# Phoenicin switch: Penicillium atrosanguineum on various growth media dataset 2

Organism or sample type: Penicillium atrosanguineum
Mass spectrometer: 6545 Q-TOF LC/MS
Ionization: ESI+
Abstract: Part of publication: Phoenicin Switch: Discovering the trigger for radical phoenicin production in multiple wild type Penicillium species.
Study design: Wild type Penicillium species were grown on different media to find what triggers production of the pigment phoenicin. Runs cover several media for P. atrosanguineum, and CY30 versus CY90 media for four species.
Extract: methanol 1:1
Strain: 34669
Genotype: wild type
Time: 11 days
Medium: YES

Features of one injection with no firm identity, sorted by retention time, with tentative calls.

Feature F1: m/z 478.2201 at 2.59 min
93.0689 Th, 13 C7H9+
137.0591 Th, 11 C8H9O2+
171.1166 Th, 14 C13H15+
173.0957 Th, 9 C12H13O+
185.0966 Th, 14 C13H13O+
199.1107 Th, 89 C14H15O+
201.1253 Th, 14 C14H17O+
210.1033 Th, 10
213.1010 Th, 19
214.1052 Th, 19 C10H16NO4+
217.1211 Th, 13 C14H17O2+
227.1064 Th, 100 C15H15O2+
234.1113 Th, 62 C13H16NO3+
245.1169 Th, 49 C15H17O3+
271.1070 Th, 18
272.1103 Th, 23 C12H18NO6+
460.1691 Th, 11
460.2108 Th, 9 C28H30NO5+ (H2O lost)
Call: Ion C28H32NO6+, likely [M+H]+ of C28H31NO6; structure open. A better scan would help confirm this.

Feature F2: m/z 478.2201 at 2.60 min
43.0172 Th, 26 C2H3O+
91.0538 Th, 23 C7H7+
93.0690 Th, 42 C7H9+
107.0477 Th, 57 C7H7O+
128.0700 Th, 42 C6H10NO2+
141.0695 Th, 19 C11H9+
143.0845 Th, 40 C11H11+
156.0923 Th, 43
157.0998 Th, 44 C12H13+
166.0759 Th, 23
171.1161 Th, 58 C13H15+
183.0897 Th, 23
184.0894 Th, 36
185.1009 Th, 39
186.1093 Th, 37
199.1109 Th, 100 C14H15O+
227.1066 Th, 23 C15H15O2+
243.1129 Th, 22
Call: Ion C28H32NO6+, likely [M+H]+ of C28H31NO6; structure open. A better scan would help confirm this.

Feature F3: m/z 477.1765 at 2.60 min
60.0435 Th, 7 C2H6NO+
102.0898 Th, 4
119.0849 Th, 5 C9H11+
185.1051 Th, 6 C12H13N2+
197.1061 Th, 11 C13H13N2+
213.1010 Th, 100 C13H13N2O+
214.1050 Th, 17
225.1008 Th, 5 C14H13N2O+
227.1131 Th, 5 C9H15N4O3+
229.0598 Th, 13 C12H9N2O3+
241.0606 Th, 10 C13H9N2O3+
243.1129 Th, 26 C14H15N2O2+
271.1065 Th, 81 C15H15N2O3+
369.1695 Th, 20
397.1640 Th, 23
413.1599 Th, 5 C24H21N4O3+ (CH2O2 + H2O lost)
441.1563 Th, 11 C25H21N4O4+ (2 H2O lost)
459.1648 Th, 25 C25H23N4O5+ (H2O lost)
Call: Ion C25H25N4O6+, likely [M+H]+ of C25H24N4O6; structure open. A better scan would help confirm this.
Possible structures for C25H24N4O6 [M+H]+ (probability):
- CC(=O)c1nc2ccccc2c(=O)n1C(CC1(O)c2ccccc2N2C(=O)C(C)(C)NC21)C(=O)O, p=0.13
- other, p=0.87
